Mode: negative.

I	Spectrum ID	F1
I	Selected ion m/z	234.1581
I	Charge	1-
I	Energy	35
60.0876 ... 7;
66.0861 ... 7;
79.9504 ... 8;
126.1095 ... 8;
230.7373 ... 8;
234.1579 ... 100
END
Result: Tentative composition C15H21O2-. The selected precursor is its M+1 isotope peak. Observed at 10.1 min.

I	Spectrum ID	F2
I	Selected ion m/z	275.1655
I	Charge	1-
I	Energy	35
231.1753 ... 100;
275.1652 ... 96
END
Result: Ion C17H23O3-, likely [M-H]- of C17H24O3; structure open. Observed at 10.0 min.
Fragment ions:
  275.1652 precursor
  231.1753 C16H23O- (loss of CO2)
Chance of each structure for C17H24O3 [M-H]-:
  3,5-Di-tert-butyl-4-hydroxycinnamic acid, (E)-, CC(C)(C)c1cc(C=CC(=O)O)cc(C(C)(C)C)c1O, p=0.19
  not listed, p=0.81

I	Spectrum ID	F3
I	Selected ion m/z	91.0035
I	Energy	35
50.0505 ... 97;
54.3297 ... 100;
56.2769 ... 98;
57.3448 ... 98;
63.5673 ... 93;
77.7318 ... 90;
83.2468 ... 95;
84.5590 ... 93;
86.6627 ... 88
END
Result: Reads as inorganic or metal-containing ion. A better scan would help confirm this. Observed at 9.8 min.

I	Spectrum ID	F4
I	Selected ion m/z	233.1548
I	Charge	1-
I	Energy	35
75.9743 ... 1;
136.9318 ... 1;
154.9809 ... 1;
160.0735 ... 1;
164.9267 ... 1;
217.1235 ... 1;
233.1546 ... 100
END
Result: Composition C15H21O2-; not identified further. A better scan would help confirm this. Observed at 10.1 min.

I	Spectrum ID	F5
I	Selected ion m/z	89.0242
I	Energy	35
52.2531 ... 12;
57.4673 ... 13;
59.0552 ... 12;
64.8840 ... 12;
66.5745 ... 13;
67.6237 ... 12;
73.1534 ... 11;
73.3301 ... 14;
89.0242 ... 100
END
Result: Tentative composition C3H5O3-. May be an in-source fragment. Observed at 9.9 min.

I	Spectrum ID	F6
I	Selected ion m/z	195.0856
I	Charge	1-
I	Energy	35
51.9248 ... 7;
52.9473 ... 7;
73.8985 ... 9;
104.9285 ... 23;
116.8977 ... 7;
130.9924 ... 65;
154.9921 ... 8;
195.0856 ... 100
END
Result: Composition C10H12NO3-; not identified further. The selected precursor is its M+1 isotope peak. Observed at 9.7 min.

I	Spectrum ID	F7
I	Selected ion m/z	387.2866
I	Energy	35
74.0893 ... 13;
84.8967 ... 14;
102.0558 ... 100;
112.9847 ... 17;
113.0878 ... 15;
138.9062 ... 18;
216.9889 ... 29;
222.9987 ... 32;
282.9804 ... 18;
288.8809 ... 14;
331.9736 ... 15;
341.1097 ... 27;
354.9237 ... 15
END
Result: Tentative composition C20H39N2O5-. A better scan would help confirm this. Some main peaks are unassigned, so the spectrum may be mixed. Observed at 9.9 min.

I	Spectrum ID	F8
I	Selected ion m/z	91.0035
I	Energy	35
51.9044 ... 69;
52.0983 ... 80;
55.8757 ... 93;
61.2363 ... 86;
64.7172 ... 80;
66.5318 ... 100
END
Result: Reads as inorganic or metal-containing ion. A better scan would help confirm this. Observed at 9.7 min.

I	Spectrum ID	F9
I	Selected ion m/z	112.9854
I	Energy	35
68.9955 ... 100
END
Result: [M-H]- of C2HF3O2, probably Trifluoroacetic acid, O=C(O)C(F)(F)F. Likely class: Carboxylic acids and derivatives. Observed at 10.1 min.
Fragment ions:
  68.9955 CF3- (loss of CO2)
Chance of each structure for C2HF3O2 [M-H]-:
  Trifluoroacetic acid, O=C(O)C(F)(F)F, p=0.81
  not listed, p=0.19

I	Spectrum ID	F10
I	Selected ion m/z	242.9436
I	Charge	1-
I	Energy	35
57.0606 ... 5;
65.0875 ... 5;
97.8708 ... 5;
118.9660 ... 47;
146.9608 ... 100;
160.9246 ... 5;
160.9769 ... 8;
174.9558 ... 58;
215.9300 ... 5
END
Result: Reads as inorganic or metal-containing ion. Observed at 10.1 min.

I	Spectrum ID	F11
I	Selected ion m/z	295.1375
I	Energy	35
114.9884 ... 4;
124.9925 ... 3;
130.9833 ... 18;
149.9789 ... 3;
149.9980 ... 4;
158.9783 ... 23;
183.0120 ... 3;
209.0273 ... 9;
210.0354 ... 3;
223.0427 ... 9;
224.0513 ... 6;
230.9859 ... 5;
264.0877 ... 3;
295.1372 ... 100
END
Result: Ion C16H23O3S-, likely [M-H]- of C16H24O3S; structure open. Observed at 10.0 min.

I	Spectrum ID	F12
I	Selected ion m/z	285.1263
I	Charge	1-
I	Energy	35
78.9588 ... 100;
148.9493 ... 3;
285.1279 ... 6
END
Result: Ion C14H22O4P-, likely [M-H]- of C14H23O4P; structure open. Likely class: Organic phosphoric acids and derivatives. A better scan would help confirm this. Observed at 9.7 min.
Fragment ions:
  285.1279 precursor
  78.9588 O3P-
Chance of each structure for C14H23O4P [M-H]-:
  (4-octylphenyl) dihydrogen phosphate, CCCCCCCCc1ccc(OP(=O)(O)O)cc1, p=0.10
  (2,4-ditert-butylphenyl) dihydrogen phosphate, CC(C)(C)c1ccc(OP(=O)(O)O)c(C(C)(C)C)c1, p=0.05
  not listed, p=0.85

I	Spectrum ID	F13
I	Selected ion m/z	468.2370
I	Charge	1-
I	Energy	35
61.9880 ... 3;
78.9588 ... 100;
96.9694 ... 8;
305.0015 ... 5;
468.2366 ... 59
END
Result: Tentatively the lipid LPE 14:1 (C19H38NO7P, [M+HCOO]-). This ion alone may not settle the call. Observed at 10.0 min.
Fragment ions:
  468.2366 precursor
  96.9694 H2O4P-
  78.9588 O3P-

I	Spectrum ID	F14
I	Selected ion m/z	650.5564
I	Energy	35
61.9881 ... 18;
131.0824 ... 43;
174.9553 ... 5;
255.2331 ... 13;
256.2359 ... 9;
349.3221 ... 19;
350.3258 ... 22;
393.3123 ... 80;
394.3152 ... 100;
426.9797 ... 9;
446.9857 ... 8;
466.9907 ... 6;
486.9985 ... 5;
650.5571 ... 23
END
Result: Composition C39H73N2O5-; not identified further. Likely class: Carboxylic acids and derivatives. The selected precursor is its M+1 isotope peak. The spectrum may be mixed. Observed at 10.0 min.

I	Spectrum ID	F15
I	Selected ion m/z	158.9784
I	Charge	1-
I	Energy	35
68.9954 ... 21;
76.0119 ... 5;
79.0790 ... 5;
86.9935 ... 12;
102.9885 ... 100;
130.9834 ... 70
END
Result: Reads as magnesium adduct ion (MgC3H3O6-). Observed at 10.0 min.

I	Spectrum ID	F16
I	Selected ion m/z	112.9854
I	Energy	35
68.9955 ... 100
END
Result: [M-H]- of C2HF3O2, probably Trifluoroacetic acid, O=C(O)C(F)(F)F. Likely class: Carboxylic acids and derivatives. Observed at 9.8 min.
Fragment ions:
  68.9955 CF3- (loss of CO2)
Chance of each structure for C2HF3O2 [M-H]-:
  Trifluoroacetic acid, O=C(O)C(F)(F)F, p=0.81
  not listed, p=0.19

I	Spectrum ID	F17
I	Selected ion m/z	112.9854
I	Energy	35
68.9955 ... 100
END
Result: [M-H]- of C2HF3O2, probably Trifluoroacetic acid, O=C(O)C(F)(F)F. Likely class: Carboxylic acids and derivatives. A better scan would help confirm this. Observed at 9.7 min.
Fragment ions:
  68.9955 CF3- (loss of CO2)
Chance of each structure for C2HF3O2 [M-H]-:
  Trifluoroacetic acid, O=C(O)C(F)(F)F, p=0.77
  not listed, p=0.23

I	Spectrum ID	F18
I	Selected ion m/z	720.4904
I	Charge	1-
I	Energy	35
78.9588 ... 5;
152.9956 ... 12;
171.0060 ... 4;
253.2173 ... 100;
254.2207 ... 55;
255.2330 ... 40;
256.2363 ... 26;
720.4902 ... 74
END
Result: Tentative composition C38H72O10P-. Observed at 10.0 min.

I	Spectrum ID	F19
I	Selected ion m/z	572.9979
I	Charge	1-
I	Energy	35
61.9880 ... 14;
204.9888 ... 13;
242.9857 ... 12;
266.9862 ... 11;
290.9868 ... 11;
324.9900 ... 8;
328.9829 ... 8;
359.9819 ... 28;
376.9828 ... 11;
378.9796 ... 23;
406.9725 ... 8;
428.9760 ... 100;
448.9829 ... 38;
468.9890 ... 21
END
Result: Reads as inorganic or metal-containing ion. Observed at 9.7 min.

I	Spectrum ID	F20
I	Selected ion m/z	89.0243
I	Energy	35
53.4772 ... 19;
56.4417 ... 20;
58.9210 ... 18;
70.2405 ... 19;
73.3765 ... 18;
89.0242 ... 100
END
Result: Tentative composition C3H5O3-. May be an in-source fragment. Observed at 9.7 min.

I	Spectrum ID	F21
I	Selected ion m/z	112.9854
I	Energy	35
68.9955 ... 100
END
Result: [M-H]- of C2HF3O2, probably Trifluoroacetic acid, O=C(O)C(F)(F)F. Likely class: Carboxylic acids and derivatives. Observed at 10.0 min.
Fragment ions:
  68.9955 CF3- (loss of CO2)
Chance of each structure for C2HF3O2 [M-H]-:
  Trifluoroacetic acid, O=C(O)C(F)(F)F, p=0.81
  not listed, p=0.19

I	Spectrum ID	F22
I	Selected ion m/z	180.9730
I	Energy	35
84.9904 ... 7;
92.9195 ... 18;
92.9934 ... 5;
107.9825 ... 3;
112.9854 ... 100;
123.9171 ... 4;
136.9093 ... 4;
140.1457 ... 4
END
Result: Reads as inorganic or metal-containing ion. A better scan would help confirm this. Observed at 9.8 min.

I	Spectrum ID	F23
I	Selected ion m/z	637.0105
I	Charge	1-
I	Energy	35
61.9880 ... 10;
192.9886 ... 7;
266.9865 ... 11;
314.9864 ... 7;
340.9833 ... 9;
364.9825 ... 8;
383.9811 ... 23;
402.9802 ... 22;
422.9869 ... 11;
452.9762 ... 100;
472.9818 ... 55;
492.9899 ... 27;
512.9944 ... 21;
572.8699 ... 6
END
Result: Reads as inorganic or metal-containing ion. Observed at 9.7 min.

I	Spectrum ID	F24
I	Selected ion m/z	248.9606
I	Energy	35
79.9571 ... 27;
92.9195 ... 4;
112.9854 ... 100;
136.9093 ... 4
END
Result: Reads as inorganic or metal-containing ion. A better scan would help confirm this. Observed at 9.8 min.

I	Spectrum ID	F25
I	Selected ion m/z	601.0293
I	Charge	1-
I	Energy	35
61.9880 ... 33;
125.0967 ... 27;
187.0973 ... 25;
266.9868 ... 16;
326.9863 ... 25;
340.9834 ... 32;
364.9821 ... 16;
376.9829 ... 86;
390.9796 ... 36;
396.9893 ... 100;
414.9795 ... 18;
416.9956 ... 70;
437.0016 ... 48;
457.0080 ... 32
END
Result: No formula scored well. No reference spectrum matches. Observed at 9.8 min.

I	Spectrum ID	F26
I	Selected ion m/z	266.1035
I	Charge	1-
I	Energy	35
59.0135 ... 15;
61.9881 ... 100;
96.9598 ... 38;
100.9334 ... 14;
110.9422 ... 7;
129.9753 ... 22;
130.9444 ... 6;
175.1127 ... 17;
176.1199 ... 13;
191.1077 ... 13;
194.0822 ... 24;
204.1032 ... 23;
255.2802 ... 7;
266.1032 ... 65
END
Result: Tentative composition C13H16NO5-. Observed at 10.0 min.
Fragment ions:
  266.1032 precursor
  204.1032 C12H14NO2- (loss of CH2O3)
  194.0822 C10H12NO3- (loss of C3H4O2)
  191.1077 C12H15O2- (loss of CHNO3)
  176.1199 C12H16O-•
  175.1127 C12H15O- (loss of CHNO4)
  59.0135 C2H3O2-

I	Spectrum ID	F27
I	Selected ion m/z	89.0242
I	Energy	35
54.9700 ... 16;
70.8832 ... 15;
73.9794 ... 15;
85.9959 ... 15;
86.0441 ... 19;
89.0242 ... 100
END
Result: Tentative composition C3H5O3-. May be an in-source fragment. Observed at 9.8 min.

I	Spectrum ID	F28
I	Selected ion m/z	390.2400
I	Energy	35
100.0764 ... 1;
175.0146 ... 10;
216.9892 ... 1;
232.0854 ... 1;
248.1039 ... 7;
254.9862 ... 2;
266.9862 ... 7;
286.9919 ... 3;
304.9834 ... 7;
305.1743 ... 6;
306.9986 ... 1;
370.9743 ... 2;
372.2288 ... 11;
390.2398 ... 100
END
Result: Ion C21H32N3O4-, likely [M-H]- of C21H33N3O4; structure open. Observed at 9.8 min.
Fragment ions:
  390.2398 precursor
  372.2288 C21H30N3O3- (loss of H2O)
  305.1743 C16H23N3O3-•
  248.1039 C12H14N3O3-
  232.0854 C12H12N2O3-•
  100.0764 C5H10NO-
Chance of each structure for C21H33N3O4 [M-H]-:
  CC(C)(C)C(=O)Nc1cc(NC(=O)C(C)(C)C)c(O)c(NC(=O)C(C)(C)C)c1 (in silico), p=0.15
  CC(C)(C)NC(=O)c1cc(NC(=O)C(C)(C)C)c(O)c(NC(=O)C(C)(C)C)c1, p=0.04
  not listed, p=0.81

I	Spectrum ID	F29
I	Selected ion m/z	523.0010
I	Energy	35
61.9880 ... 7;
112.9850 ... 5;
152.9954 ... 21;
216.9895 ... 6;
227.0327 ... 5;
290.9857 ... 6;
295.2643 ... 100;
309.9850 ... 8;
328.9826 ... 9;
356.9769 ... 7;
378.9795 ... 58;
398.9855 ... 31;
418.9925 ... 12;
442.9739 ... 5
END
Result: Reads as inorganic or metal-containing ion. A better scan would help confirm this. The spectrum may be mixed. Observed at 9.8 min.

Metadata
Organism: Vibrio cholerae
Acquired on: Thermo Fusion Orbitrap
Run details: material: bacterial cells; method: rp neg; genotype: wild type; strain: N16961 background; sample source: Bacterial origin
Dataset: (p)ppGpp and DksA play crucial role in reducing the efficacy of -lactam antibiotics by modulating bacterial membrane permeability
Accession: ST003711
